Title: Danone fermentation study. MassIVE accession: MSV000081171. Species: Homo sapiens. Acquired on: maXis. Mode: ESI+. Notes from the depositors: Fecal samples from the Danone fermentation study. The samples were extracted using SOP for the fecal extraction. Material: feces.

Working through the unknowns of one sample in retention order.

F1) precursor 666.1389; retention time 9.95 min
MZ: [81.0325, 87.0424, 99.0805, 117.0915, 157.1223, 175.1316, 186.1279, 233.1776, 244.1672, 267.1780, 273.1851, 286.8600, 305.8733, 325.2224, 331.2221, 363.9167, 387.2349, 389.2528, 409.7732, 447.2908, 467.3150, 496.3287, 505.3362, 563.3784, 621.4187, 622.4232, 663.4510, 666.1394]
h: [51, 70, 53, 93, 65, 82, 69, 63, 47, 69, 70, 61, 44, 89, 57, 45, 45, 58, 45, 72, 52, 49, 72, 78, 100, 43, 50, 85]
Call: Reads as inorganic or metal-containing ion. This scan alone may not settle the call.

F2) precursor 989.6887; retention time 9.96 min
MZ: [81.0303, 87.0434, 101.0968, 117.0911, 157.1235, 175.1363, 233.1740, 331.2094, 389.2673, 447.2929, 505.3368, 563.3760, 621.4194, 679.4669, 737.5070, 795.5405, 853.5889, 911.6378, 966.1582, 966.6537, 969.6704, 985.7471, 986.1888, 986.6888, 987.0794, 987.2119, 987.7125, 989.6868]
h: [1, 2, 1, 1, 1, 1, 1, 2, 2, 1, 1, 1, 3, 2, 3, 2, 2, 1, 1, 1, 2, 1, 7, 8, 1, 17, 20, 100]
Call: Low-mass fragments fit 117.0911 C6H13O2+, 101.0968 C6H13O+, 87.0434 C4H7O2+.

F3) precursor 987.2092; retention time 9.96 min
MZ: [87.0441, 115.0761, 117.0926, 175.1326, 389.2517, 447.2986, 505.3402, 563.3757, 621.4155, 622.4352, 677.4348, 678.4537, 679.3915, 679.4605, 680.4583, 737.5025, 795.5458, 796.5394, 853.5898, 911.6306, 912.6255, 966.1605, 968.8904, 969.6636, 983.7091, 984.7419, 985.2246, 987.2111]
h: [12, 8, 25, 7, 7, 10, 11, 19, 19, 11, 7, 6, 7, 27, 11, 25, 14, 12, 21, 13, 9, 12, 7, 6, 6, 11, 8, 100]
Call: Low-mass fragments fit 115.0761 C6H11O2+, 87.0441 C4H7O2+.

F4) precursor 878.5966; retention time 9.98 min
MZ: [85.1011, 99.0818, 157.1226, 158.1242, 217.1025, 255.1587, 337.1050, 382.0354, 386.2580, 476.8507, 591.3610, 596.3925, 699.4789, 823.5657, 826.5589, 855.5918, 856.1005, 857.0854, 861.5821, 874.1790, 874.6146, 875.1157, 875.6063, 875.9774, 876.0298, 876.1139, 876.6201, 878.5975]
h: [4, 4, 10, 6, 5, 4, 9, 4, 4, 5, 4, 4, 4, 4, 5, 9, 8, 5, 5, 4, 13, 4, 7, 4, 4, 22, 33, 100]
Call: Low-mass fragments fit 157.1226 C9H17O2+, 85.1011 C6H13+.

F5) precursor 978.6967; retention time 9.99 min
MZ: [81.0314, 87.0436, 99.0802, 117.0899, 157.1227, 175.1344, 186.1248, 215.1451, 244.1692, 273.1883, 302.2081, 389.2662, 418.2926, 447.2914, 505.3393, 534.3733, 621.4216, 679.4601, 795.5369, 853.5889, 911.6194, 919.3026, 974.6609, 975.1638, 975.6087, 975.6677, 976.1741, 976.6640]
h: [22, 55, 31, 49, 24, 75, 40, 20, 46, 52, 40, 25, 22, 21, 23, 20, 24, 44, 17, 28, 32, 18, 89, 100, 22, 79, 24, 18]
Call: Low-mass fragments fit 157.1227 C9H17O2+, 87.0436 C4H7O2+.

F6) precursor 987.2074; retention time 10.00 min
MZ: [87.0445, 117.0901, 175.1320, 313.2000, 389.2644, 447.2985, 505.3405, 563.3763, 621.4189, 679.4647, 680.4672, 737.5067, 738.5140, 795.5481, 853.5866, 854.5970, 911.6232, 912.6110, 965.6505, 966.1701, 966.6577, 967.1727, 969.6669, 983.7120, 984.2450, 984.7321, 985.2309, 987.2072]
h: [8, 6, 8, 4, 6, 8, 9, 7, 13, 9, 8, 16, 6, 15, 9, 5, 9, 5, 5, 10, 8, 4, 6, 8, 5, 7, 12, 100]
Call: Low-mass fragments fit 87.0445 C4H7O2+.

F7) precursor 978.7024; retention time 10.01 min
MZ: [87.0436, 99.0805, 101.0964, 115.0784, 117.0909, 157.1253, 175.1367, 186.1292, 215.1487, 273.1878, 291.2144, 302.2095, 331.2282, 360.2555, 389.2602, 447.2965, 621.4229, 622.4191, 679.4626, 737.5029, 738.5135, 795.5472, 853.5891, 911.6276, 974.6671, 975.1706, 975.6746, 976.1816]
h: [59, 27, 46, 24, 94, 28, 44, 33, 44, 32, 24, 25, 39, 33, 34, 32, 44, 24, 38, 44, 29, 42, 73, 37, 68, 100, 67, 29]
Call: Low-mass fragments fit 101.0964 C6H13O+, 99.0805 C6H11O+, 87.0436 C4H7O2+.

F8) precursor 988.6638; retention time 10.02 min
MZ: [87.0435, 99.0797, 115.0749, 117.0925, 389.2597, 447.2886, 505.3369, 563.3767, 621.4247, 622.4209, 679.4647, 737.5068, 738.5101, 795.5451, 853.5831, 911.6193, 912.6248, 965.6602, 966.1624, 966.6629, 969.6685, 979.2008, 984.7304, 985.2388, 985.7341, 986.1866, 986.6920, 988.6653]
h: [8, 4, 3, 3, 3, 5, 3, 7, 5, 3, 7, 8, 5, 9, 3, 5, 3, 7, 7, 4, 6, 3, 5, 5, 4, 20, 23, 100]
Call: Low-mass fragments fit 87.0435 C4H7O2+.

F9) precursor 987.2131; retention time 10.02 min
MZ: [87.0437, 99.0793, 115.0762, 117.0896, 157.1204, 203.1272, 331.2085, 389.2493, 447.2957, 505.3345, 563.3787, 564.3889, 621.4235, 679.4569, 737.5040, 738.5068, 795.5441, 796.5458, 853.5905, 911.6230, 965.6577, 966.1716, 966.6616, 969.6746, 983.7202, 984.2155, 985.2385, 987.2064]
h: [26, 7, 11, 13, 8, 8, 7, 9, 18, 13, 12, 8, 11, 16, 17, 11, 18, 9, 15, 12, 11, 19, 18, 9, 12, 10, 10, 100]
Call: Low-mass fragments fit 115.0762 C6H11O2+, 87.0437 C4H7O2+.

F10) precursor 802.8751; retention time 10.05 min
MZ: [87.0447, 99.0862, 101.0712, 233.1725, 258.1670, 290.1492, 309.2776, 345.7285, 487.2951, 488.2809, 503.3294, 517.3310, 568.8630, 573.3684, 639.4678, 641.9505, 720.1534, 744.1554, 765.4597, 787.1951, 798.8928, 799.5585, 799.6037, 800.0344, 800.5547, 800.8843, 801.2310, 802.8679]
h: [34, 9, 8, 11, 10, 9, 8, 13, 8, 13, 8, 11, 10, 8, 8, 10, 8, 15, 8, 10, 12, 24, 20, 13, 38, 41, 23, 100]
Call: Low-mass fragments fit 101.0712 C4H9N2O+, 87.0447 C4H7O2+.

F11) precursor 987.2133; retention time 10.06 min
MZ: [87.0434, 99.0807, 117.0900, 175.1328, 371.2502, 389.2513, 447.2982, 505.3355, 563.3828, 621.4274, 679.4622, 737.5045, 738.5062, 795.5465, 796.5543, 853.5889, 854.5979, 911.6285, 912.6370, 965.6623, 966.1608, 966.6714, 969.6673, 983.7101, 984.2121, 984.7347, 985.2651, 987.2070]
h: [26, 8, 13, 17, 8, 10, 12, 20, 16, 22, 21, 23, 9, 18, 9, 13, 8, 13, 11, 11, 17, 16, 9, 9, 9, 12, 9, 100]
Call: Low-mass fragments fit 99.0807 C6H11O+, 87.0434 C4H7O2+.

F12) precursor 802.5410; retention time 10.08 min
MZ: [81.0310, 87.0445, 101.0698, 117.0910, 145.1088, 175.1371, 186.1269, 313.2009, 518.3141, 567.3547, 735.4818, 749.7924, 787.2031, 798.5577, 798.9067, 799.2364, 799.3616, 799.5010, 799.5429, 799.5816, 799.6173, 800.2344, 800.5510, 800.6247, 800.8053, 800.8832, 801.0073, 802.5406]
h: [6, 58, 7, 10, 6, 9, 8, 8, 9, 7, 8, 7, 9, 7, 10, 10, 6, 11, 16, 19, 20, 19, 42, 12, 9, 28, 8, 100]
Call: Low-mass fragments fit 117.0910 C6H13O2+, 87.0445 C4H7O2+.

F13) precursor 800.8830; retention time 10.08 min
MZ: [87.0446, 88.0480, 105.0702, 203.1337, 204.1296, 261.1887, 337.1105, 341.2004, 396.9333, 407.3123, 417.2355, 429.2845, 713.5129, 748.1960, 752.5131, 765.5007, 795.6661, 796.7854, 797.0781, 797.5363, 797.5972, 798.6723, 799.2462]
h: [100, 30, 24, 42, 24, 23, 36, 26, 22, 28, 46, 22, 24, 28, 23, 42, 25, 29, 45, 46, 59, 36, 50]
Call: Low-mass fragments fit 105.0702 C8H9+, 87.0446 C4H7O2+.

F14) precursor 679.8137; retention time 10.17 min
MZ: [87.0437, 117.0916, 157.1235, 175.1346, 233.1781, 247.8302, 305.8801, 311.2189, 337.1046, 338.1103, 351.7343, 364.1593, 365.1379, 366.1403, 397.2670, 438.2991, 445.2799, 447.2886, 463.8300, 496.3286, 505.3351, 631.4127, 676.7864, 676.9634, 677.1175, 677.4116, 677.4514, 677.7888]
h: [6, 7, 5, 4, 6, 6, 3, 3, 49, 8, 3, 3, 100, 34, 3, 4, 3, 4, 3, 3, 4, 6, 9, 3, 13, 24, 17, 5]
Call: Low-mass fragments fit 117.0916 C6H13O2+, 87.0437 C4H7O2+.

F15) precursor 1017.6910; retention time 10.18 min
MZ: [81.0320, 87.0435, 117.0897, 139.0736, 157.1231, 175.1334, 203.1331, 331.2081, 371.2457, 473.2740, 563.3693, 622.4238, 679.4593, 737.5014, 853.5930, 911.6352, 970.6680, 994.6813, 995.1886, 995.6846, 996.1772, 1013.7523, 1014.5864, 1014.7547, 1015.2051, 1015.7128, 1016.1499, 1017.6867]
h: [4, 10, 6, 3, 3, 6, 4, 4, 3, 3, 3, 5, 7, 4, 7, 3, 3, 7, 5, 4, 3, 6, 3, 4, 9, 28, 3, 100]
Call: Low-mass fragments fit 157.1231 C9H17O2+, 87.0435 C4H7O2+.
